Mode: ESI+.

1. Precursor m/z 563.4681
209.118 : 100 (C12H17O3+)
237.113 : 85 (C13H17O4+)
535.272 : 28
503.245 : 22
153.055 : 11 (C8H9O3+)
293.175 : 10 (C17H25O4+)
191.107 : 8 (C12H15O2+)
181.050 : 7 (C9H9O4+)
111.044 : 5 (C6H7O2+)
504.254 : 4
219.102 : 4
181.123 : 4
507.405 : 4
476.216 : 3
265.181 : 3
163.112 : 3
285.245 : 3
421.240 : 2
149.096 : 2
163.040 : 2
Interpretation: Ion formula probably C35H63O5+. Observed at 12.1 min.

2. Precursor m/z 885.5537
885.554 : 100 (precursor)
547.236 : 17 (C33H31N4O4+)
825.533 : 16 (C53H69N4O4+)
607.256 : 13 (C35H35N4O6+)
459.219 : 7
461.236 : 5 (C32H31NO2+•)
473.237 : 4
575.265 : 3 (C35H35N4O4+)
606.250 : 3 (C35H34N4O6+•)
487.245 : 3
121.101 : 3 (C9H13+)
433.242 : 3
702.208 : 2
529.233 : 2 (C31H33N2O6+)
191.076 : 2
681.583 : 2
284.833 : 2
81.070 : 2 (C6H9+)
121.936 : 2
148.895 : 2
229.075 : 2 (C13H11NO3+•)
Interpretation: Likely formula C55H72N4O6 ([M+H]+, ion C55H73N4O6+). Observed at 11.7 min.
Chance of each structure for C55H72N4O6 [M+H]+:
  Pheophytin-b, C=Cc1c(C)c2cc3nc(c4c5[nH]c(cc6nc(cc1[nH]2)C(C=O)=C6CC)c(C)c5C(=O)C4C(=O)OC)C(CCC(=O)OCC=C(C)CCCC(C)CCCC(C)CCCC(C)C)C3C: 18%
  C=CC1=C(C)C2=NC1=CC1=NC(=CC3=NC4=C(C5=NC(=C2)C(C)C5CCC(=O)OCC=C(C)CCCC(C)CCCC(C)CCCC(C)C)C(O)(C(=O)OC)C(=O)C4=C3C)C(CC)=C1C: 9%
  CCC1=C(C)c2cc3[nH]c(cc4nc(c5c6[nH]c(cc1n2)c(C)c6C(O)=C5C(=O)OC)C(CCC(=O)OCC=C(C)CCCC(C)CCCC(C)CCCC(C)C)=C4C)c(C)c3C(C)=O: 8%
  C=CC1=C(C=O)c2cc3[nH]c(c4c5[nH]c(cc6nc(cc1n2)C(C)=C6CC)c(C)c5C(O)=C4C(=O)OC)C(CCC(=O)OCC=C(C)CCCC(C)CCCC(C)CCCC(C)C)C3C: 5%
  C=CC1=C(C)C2=NC1=CC1=NC(=CC3=NC4=C(C5=NC(=C2)C(C)C5CC(O)C(=O)OCC=C(C)CCCC(C)CCCC(C)CCCC(C)C)C(C(=O)OC)C(=O)C4=C3C)C(CC)=C1C: 4%
  other: 56%

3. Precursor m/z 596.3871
579.361 : 100 (C36H52O4P+)
327.079 : 96 (C18H16O4P+)
453.220 : 53 (C27H34O4P+)
85.101 : 12 (C6H13+)
Interpretation: Likely formula C36H51O4P ([M+NH4]+, ion C36H55NO4P+). Observed at 12.0 min.

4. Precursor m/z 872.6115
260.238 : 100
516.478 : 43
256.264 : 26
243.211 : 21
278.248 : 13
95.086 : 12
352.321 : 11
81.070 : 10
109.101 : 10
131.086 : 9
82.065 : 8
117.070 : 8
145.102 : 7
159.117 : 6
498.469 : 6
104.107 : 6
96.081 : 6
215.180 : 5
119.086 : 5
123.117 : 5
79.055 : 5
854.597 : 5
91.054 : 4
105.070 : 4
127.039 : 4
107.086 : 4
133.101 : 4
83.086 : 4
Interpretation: By mass alone: 159.117 C12H15+, 145.102 C11H13+, 131.086 C10H11+, 123.117 C9H15+, 119.086 C9H11+, 117.070 C9H9+, 109.101 C8H13+, 104.107 C5H14NO+, 96.081 C6H10N+, 95.086 C7H11+, 82.065 C5H8N+, 81.070 C6H9+. Formula: undetermined. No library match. Observed at 12.3 min.

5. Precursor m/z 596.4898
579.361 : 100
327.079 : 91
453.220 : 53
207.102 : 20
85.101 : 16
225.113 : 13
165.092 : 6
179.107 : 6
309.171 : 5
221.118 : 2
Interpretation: Ion formula probably C35H66NO6+. Another ion of the same compound would help confirm this. Some main peaks are unassigned, so the spectrum may be mixed. Observed at 12.2 min.

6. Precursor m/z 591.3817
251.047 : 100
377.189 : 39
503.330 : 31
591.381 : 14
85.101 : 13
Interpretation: Ranked ion formulas (unconfirmed): C34H56O6P+, score 0.72. The first would be C34H55O6P as [M+H]+. Assuming C34H56O6P+: peaks explained: 503.330 C30H48O4P+, 377.189 C21H30O4P+, 251.047 C12H12O4P+, 85.101 C6H13+. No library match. Observed at 12.2 min.

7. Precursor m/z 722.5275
705.502 : 100 (C45H70O4P+)
327.079 : 57 (C18H16O4P+)
579.360 : 36 (C36H52O4P+)
453.220 : 33 (C27H34O4P+)
85.101 : 10 (C6H13+)
558.381 : 8
560.395 : 4
95.086 : 3
83.086 : 3
121.102 : 2
115.076 : 2
184.074 : 2
97.102 : 2
Interpretation: Ion formula probably C45H73NO4P+. Observed at 12.2 min.
Chance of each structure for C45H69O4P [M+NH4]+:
  tris(4-nonylphenyl) phosphate, CCCCCCCCCc1ccc(OP(=O)(Oc2ccc(CCCCCCCCC)cc2)Oc2ccc(CCCCCCCCC)cc2)cc1: 20%
  tris(2-nonylphenyl) phosphate, CCCCCCCCCc1ccccc1OP(=O)(Oc1ccccc1CCCCCCCCC)Oc1ccccc1CCCCCCCCC: 5%
  (3-nonylphenyl) bis(4-nonylphenyl) phosphate, CCCCCCCCCc1ccc(OP(=O)(Oc2ccc(CCCCCCCCC)cc2)Oc2cccc(CCCCCCCCC)c2)cc1: 3%
  CC(C)CCCCCCc1ccc(OP(=O)(Oc2ccc(CCCCCCC(C)C)cc2)Oc2ccc(CCCCCCC(C)C)cc2)cc1 (in silico): 3%
  other: 69%

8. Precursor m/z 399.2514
199.073 : 100 (C6H16O5P+)
299.163 : 38 (C12H28O6P+)
101.096 : 35 (C6H13O+)
221.097 : 33
83.086 : 31 (C6H11+)
261.128 : 20
273.128 : 19
98.984 : 17 (H4O4P+)
143.011 : 16 (C2H8O5P+)
315.175 : 15
301.159 : 12
105.070 : 9 (C8H9+)
275.144 : 9
245.133 : 8
273.164 : 7
97.101 : 7 (C7H13+)
288.152 : 7
121.065 : 7 (C8H9O+)
95.086 : 6 (C7H11+)
231.117 : 6
246.104 : 6
223.112 : 6
287.144 : 6
297.164 : 6
81.070 : 5 (C6H9+)
125.000 : 5 (C2H6O4P+)
107.086 : 5 (C8H11+)
286.135 : 5
Interpretation: [M+H]+ of C18H39O7P; best candidate, uncertain: Tri(butoxyethyl)phosphate, CCCCOCCOP(=O)(OCCOCCCC)OCCOCCCC. Observed at 12.0 min.
Chance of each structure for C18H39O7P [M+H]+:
  Tri(butoxyethyl)phosphate, CCCCOCCOP(=O)(OCCOCCCC)OCCOCCCC: 62%
  tris(3-hydroxyhexyl) phosphate, CCCC(O)CCOP(=O)(OCCC(O)CCC)OCCC(O)CCC: 4%
  tris[1-(2-methylpropoxy)ethyl] phosphate, CC(C)COC(C)OP(=O)(OC(C)OCC(C)C)OC(C)OCC(C)C: 3%
  other: 31%

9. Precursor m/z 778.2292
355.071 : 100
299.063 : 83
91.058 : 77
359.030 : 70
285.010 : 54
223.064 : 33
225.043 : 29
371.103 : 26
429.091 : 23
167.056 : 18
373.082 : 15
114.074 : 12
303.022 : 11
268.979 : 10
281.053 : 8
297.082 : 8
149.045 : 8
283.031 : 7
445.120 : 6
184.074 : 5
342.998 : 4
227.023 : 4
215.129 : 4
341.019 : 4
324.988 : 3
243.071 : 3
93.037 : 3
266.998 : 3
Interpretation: Reads as siloxane background ion. Observed at 12.1 min.

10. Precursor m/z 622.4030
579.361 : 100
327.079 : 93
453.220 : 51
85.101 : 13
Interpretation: By mass alone: 85.101 C6H13+. Ranked ion formulas (unconfirmed): C38H57NO4P+, score 0.18. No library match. Observed at 12.0 min.

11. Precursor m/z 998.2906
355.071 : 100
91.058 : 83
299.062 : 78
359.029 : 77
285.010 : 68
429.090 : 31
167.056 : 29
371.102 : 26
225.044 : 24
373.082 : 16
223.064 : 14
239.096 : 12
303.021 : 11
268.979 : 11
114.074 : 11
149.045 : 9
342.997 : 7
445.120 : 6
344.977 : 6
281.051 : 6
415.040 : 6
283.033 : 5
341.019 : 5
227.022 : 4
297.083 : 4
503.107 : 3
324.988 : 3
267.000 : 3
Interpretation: Reads as siloxane background ion. Observed at 12.4 min.

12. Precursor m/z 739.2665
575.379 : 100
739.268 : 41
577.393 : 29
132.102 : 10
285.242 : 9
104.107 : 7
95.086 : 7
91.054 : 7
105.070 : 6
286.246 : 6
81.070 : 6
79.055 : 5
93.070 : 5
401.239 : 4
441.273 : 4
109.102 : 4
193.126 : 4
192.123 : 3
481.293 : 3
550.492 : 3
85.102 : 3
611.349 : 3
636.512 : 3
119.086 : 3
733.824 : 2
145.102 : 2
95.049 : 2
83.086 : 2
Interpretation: By mass alone: 132.102 C6H14NO2+, 105.070 C8H9+, 104.107 C5H14NO+, 95.086 C7H11+, 91.054 C7H7+, 81.070 C6H9+. Formula: undetermined. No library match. Observed at 12.2 min.

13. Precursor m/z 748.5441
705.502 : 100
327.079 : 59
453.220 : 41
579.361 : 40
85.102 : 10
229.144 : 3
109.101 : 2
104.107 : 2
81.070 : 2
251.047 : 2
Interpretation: By mass alone: 85.102 C6H13+. Ranked ion formulas (unconfirmed): C47H75NO4P+, score 0.22. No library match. Observed at 12.4 min.

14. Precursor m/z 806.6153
81.070 : 100 (C6H9+)
257.227 : 80 (C19H29+)
95.086 : 64 (C7H11+)
334.311 : 61 (C22H40NO+)
608.542 : 52 (C41H70NO2+)
274.254 : 44 (C19H32N+)
109.102 : 36 (C8H13+)
145.101 : 28 (C11H13+)
131.086 : 27 (C10H11+)
275.238 : 26 (C19H31O+)
105.070 : 24 (C8H9+)
159.117 : 24 (C12H15+)
173.133 : 22 (C13H17+)
79.055 : 22 (C6H7+)
626.551 : 20 (C41H72NO3+)
133.102 : 17
119.086 : 17 (C9H11+)
590.530 : 17
83.086 : 17 (C6H11+)
123.117 : 17 (C9H15+)
430.369 : 16 (C28H48NO2+)
93.070 : 16 (C7H9+)
107.086 : 15 (C8H11+)
135.117 : 15 (C10H15+)
121.102 : 14 (C9H13+)
91.054 : 13 (C7H7+)
448.378 : 12
285.244 : 11 (C17H33O3+)
Interpretation: A weak lead: HexCer 41:5;O3, C47H83NO9, [M+H]+. Observed at 12.3 min.

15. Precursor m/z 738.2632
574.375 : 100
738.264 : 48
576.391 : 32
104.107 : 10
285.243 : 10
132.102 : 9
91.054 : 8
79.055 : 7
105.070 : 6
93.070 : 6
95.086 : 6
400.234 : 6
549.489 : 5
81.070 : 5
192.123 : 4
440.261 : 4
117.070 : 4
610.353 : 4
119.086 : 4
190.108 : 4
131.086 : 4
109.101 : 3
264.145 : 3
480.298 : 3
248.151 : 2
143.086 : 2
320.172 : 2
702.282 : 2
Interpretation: By mass alone: 132.102 C6H14NO2+, 105.070 C8H9+, 104.107 C5H14NO+, 95.086 C7H11+, 93.070 C7H9+, 91.054 C7H7+, 79.055 C6H7+. Formula: undetermined. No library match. Observed at 12.2 min.

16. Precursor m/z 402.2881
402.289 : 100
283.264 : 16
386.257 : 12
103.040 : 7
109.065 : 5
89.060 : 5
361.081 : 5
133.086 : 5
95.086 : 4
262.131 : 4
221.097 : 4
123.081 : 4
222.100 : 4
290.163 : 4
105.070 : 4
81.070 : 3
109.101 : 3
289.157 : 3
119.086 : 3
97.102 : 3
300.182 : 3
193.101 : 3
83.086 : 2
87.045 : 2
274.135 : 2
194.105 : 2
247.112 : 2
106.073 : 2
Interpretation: By mass alone: 123.081 C8H11O+, 119.086 C9H11+, 109.101 C8H13+, 109.065 C7H9O+, 105.070 C8H9+, 103.040 C4H7O3+, 97.102 C7H13+, 95.086 C7H11+, 89.060 C4H9O2+, 87.045 C4H7O2+, 83.086 C6H11+, 81.070 C6H9+. Formula: undetermined. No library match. Observed at 12.3 min.

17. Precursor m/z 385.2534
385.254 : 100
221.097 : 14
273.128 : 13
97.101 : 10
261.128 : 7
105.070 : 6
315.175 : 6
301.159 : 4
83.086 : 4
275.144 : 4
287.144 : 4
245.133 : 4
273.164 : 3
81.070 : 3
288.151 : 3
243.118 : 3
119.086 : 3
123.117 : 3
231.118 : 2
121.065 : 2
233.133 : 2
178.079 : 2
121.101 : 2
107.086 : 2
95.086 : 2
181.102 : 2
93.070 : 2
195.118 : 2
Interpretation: Ranked ion formulas (unconfirmed): C28H33O+, score 0.88. Assuming C28H33O+: peaks explained: 315.175 C23H23O+, 301.159 C22H21O+, 287.144 C21H19O+, 275.144 C20H19O+, 273.164 C21H21+, 273.128 C20H17O+, 261.128 C19H17O+, 245.133 C19H17+, 243.118 C19H15+, 233.133 C18H17+, 231.118 C18H15+, 221.097 C16H13O+, 195.118 C15H15+, 181.102 C14H13+, 123.117 C9H15+, 121.101 C9H13+, 121.065 C8H9O+, 119.086 C9H11+, 107.086 C8H11+, 105.070 C8H9+, 97.101 C7H13+, 95.086 C7H11+, 93.070 C7H9+, 83.086 C6H11+, 81.070 C6H9+. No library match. Observed at 11.8 min.

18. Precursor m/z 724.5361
81.070 : 100 (C6H9+)
252.233 : 77 (C16H30NO+)
257.227 : 73 (C19H29+)
95.086 : 71 (C7H11+)
526.463 : 67 (C35H60NO2+)
707.505 : 47
274.254 : 40 (C19H32N+)
109.101 : 40 (C8H13+)
105.070 : 28 (C8H9+)
131.086 : 27 (C10H11+)
544.474 : 26 (C35H62NO3+)
159.117 : 25 (C12H15+)
145.102 : 25 (C11H13+)
275.236 : 25
508.449 : 24
123.117 : 21 (C9H15+)
260.238 : 20 (C18H30N+)
173.133 : 19 (C13H17+)
119.086 : 18 (C9H11+)
348.290 : 18 (C22H38NO2+)
79.055 : 18 (C6H7+)
93.070 : 18 (C7H9+)
133.101 : 18
97.101 : 17 (C7H13+)
107.086 : 16 (C8H11+)
147.117 : 16 (C11H15+)
231.211 : 16 (C17H27+)
83.086 : 15 (C6H11+)
Interpretation: Probably HexCer 35:4;O3, C41H73NO9, as [M+H]+. Observed at 12.2 min.

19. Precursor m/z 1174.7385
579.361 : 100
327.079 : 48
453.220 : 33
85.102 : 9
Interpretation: Ion formula probably C72H106NO8P2+. Another ion of the same compound would help confirm this. Some main peaks are unassigned, so the spectrum may be mixed. Observed at 12.1 min.

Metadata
Source given for the study: environmental samples
Mass spectrometer: Q Exactive
Preparation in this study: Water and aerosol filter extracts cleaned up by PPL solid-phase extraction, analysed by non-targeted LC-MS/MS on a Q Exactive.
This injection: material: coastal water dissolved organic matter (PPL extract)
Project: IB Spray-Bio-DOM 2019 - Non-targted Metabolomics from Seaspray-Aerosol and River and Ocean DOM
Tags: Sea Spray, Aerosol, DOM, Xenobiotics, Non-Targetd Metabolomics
